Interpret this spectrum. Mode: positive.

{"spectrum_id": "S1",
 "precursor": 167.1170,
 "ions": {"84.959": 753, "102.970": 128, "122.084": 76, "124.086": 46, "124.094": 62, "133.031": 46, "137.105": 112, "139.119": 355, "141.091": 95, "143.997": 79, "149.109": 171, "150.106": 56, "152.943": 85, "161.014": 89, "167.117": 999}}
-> Tentative composition C9H15N2O+. A better scan would help confirm this. It comes off at 11.0 min.

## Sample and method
Source: Klebsiella pneumoniae
MS platform: maXis 4G
Extract: solid-phase extraction, methanol eluate
Medium: tryptic soy broth
Material: culture supernatant
Data set: AMG Bloom Attack
